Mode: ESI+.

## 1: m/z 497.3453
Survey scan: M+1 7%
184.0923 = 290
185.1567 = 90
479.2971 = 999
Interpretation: Ion formula probably C24H51NO7P+. What was isolated is the M+1 isotope of that ion. RT 2584 s. Collision energy 35.

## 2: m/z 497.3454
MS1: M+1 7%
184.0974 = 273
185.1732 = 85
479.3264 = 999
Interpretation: Ion formula probably C24H51NO7P+. What was isolated is the M+1 isotope of that ion. RT 2586 s. Collision energy 35.

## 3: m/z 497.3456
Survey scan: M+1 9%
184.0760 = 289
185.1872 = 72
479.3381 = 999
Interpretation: Ion formula probably C24H51NO7P+. Class: Glycerophospholipids. What was isolated is the M+1 isotope of that ion. RT 2589 s. Collision energy 35.

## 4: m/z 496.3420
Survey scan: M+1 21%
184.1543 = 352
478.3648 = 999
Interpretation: Ion formula probably C24H51NO7P+. A better scan would help confirm this. Some main peaks are unassigned, so the spectrum may be mixed. RT 2590 s. Collision energy 35.

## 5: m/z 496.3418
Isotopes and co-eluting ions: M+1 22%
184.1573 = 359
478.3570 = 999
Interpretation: The ion is C24H51NO7P+. A better scan would help confirm this. Some main peaks are unassigned, so the spectrum may be mixed. RT 2592 s. Collision energy 35.

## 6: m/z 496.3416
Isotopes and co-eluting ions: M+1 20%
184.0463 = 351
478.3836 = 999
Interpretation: The ion is C24H51NO7P+. A better scan would help confirm this. Some main peaks are unassigned, so the spectrum may be mixed. RT 2595 s. Collision energy 35.

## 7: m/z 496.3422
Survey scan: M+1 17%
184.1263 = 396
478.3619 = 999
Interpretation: The ion is C24H51NO7P+. A better scan would help confirm this. Some main peaks are unassigned, so the spectrum may be mixed. RT 2597 s. Collision energy 35.

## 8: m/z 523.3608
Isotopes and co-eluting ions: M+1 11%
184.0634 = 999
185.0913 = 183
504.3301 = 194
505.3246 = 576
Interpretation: Ion formula probably C26H53NO7P+. What was isolated is the M+1 isotope of that ion. RT 2599 s. Collision energy 35.

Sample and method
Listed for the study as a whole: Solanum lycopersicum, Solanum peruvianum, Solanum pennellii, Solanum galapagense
Mass spectrometer: LTQ-FT (Thermo Fisher Scientific)
This injection: cultivar: LA1408; organism: Solanum galapagense; tissue: fruit
Data set: Comparison of fruit metabolites among tomato varieties 2
Accession: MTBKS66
